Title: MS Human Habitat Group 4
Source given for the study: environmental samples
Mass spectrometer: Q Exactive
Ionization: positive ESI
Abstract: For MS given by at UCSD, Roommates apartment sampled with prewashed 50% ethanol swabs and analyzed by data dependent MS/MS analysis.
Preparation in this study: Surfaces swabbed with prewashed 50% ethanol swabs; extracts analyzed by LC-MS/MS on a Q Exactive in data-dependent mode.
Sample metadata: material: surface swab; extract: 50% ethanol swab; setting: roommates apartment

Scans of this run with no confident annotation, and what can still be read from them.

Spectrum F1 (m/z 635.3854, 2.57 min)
87.0446,16 C4H7O2+
89.0602,100 C4H9O2+ from *CCOCCO
90.0634,4
103.0393,11 C4H7O3+
107.0705,2
117.0912,2
131.0703,4 C6H11O3+
133.0859,58
134.0894,4
151.0389,1
175.0963,2
177.1120,14 C8H17O4+ from *CCOCCOCCOCCO
178.1153,1
181.0494,7 C9H9O4+
221.1377,2
447.3460,2
Result: Likely HO-PEG14-OH, OCCOCCOCCOCCOCCOCCOCCOCCOCCOCCOCCOCCOCCOCCO (C28H58O15, [M+H]+). Class: Organooxygen compounds.
Chance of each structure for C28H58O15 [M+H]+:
- HO-PEG14-OH, OCCOCCOCCOCCOCCOCCOCCOCCOCCOCCOCCOCCOCCOCCO, p=83%
- something else, p=17%

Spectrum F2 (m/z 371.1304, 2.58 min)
89.0601,14 C4H9O2+
95.0859,8 C7H11+
107.0858,7 C8H11+
109.1014,32 C8H13+
119.0856,17 C9H11+
121.1012,8 C9H13+
133.0858,7
133.1012,20
135.1168,45 C10H15+
137.0960,14 C9H13O+
151.1116,7 C10H15O+
165.1272,6 C11H17O+
175.1479,27 C13H19+ (C2H5NaO9 lost)
191.1428,9 C13H19O+ (C2H5NaO8 lost)
193.1585,32
209.1534,20 C13H21O2+ (C2H3NaO7 lost)
211.1690,23
371.1301,100 C15H24NaO9+ precursor
Result: Ion formula probably C15H24NaO9+.

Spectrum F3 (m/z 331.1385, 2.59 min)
83.0496,27 C5H7O+
101.0600,89 C5H9O2+
102.0633,5
111.0443,100 C6H7O2+
112.0476,7
123.0806,4 C8H11O+
129.0546,76 C6H9O3+
130.0581,5
137.0596,19 C8H9O2+ (C7H14O6 lost)
147.0650,35 C6H11O4+ (C9H12O4 lost)
151.0389,5 C8H7O3+ (C7H16O5 lost)
151.0753,6 C9H11O2+ (C6H12O6 lost)
163.0751,21 C10H11O2+ (C5H12O6 lost)
167.0701,5 C9H11O3+ (C6H12O5 lost)
185.0807,27 C9H13O4+ (C6H10O4 lost)
189.0908,8 C12H13O2+ (C3H10O6 lost)
203.0911,24 C9H15O5+ (C6H8O3 lost)
331.1370,42 C15H23O8+ precursor
Result: Ion formula probably C15H23O8+.

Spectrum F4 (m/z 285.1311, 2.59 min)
81.0704,3 C6H9+
93.0703,3 C7H9+ (C5H13NaO6 lost)
95.0496,2 C6H7O+ (C6H15NaO5 lost)
95.0859,3 C7H11+ (C5H11NaO6 lost)
97.0652,3 C6H9O+ (C6H13NaO5 lost)
99.0444,6 C5H7O2+ (C7H15NaO4 lost)
101.0601,2 C5H9O2+ (C7H13NaO4 lost)
107.0858,3 C8H11+ (C4H11NaO6 lost)
109.0651,4 C7H9O+ (C5H13NaO5 lost)
111.0809,3 C7H11O+ (C5H11NaO5 lost)
114.0916,6
123.0807,4 C8H11O+ (C4H11NaO5 lost)
125.0597,3 C7H9O2+ (C5H13NaO4 lost)
163.1138,3
177.0675,2
181.1224,3 C11H17O2+ (CH5NaO4 lost)
251.1318,3
285.1306,100 C12H22NaO6+ precursor
Result: Ion formula probably C12H22NaO6+. This spectrum alone may not be enough to confirm it.

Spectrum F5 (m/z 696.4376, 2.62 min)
87.0446,16 C4H7O2+
89.0602,100 C4H9O2+ from *CCOCCO
90.0634,5
107.0705,2
117.0912,2
131.0704,5 C6H11O3+
133.0860,68
134.0893,5
175.0964,4
177.1121,20 C8H17O4+ from *CCOCCOCCOCCO
178.1154,2
221.1381,3
283.1752,1
447.3471,2
679.4105,4
680.4150,2
696.4394,1 C30H66NO16+ precursor
Result: Likely HO-PEG15-OH, OCCOCCOCCOCCOCCOCCOCCOCCOCCOCCOCCOCCOCCOCCOCCO (C30H62O16, [M+NH4]+). Class: Organooxygen compounds.
Chance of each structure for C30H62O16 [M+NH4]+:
- HO-PEG15-OH, OCCOCCOCCOCCOCCOCCOCCOCCOCCOCCOCCOCCOCCOCCOCCO, p=89%
- something else, p=11%

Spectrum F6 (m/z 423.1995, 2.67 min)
89.0602,8 C4H9O2+
99.0445,5 C5H7O2+
107.0495,5 C7H7O+
131.0493,6 C9H7O+
133.0648,4
137.0598,4 C8H9O2+
151.0755,5 C9H11O2+
161.0596,7 C10H9O2+
163.0751,17 C10H11O2+
163.1114,4 C11H15O+
167.0702,100 C9H11O3+
168.0735,12
181.0856,7 C10H13O3+
181.1219,4 C11H17O2+
193.0858,22 C11H13O3+
227.1277,7 C12H19O4+ (C10H12O4 lost)
405.1884,4
423.1937,30
Result: Tentatively 5,5'-Dimethoxysecoisolariciresinol, COc1cc(CC(CO)C(CO)Cc2cc(OC)c(O)c(OC)c2)cc(OC)c1O (C22H30O8, [M+H]+). Class: Dibenzylbutane lignans.
Chance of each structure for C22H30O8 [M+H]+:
- 5,5'-Dimethoxysecoisolariciresinol, COc1cc(CC(CO)C(CO)Cc2cc(OC)c(O)c(OC)c2)cc(OC)c1O, p=53%
- COc1cc(CC(O)C(O)CC(O)CCc2cc(OC)c(O)c(OC)c2)ccc1O, p=4%
- something else, p=43%

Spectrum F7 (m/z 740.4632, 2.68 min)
87.0445,19 C4H7O2+
89.0602,100 C4H9O2+ from *CCOCCO
90.0634,5
107.0706,2
117.0911,2
131.0703,5 C6H11O3+
133.0859,66
134.0892,5
175.0965,3
177.1120,19 C8H17O4+ from *CCOCCOCCOCCO
178.1157,2
219.1225,1
221.1382,3
283.1740,1
447.3467,2
723.4355,3
724.4437,1
740.4651,1 C32H70NO17+ precursor
Result: Likely HO-PEG16-OH, OCCOCCOCCOCCOCCOCCOCCOCCOCCOCCOCCOCCOCCOCCOCCOCCO (C32H66O17, [M+NH4]+).
Chance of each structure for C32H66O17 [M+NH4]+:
- HO-PEG16-OH, OCCOCCOCCOCCOCCOCCOCCOCCOCCOCCOCCOCCOCCOCCOCCOCCO, p=84%
- something else, p=16%

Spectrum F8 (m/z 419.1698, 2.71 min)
107.0494,8 C7H7O+
145.0647,7 C10H9O+
159.0803,6 C11H11O+
167.0701,48 C9H11O3+
168.0735,6
173.0596,20 C11H9O2+
187.0752,6 C12H11O2+
205.0857,30 C12H13O3+
217.0857,25 C13H13O3+
247.0962,13 C14H15O4+ (C8H12O4 lost)
315.0858,56 C17H15O6+ (C5H12O2 lost)
316.0894,13
323.1269,6 C20H19O4+ (C2H8O4 lost)
330.1093,100 C18H18O6+•
331.1129,27
343.1169,9 C19H19O6+ (C3H8O2 lost)
351.1221,10 C21H19O5+ (CH8O3 lost)
383.1483,16 C22H23O6+ (2 H2O lost)
Result: Likely syringaresinol, COc1cc(C2OCC3C(c4cc(OC)c(O)c(OC)c4)OCC23)cc(OC)c1O or a close isomer (C22H26O8, [M+H]+).
Chance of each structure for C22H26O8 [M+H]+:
- syringaresinol, COc1cc(C2OCC3C(c4cc(OC)c(O)c(OC)c4)OCC23)cc(OC)c1O, p=40%
- something else, p=60%
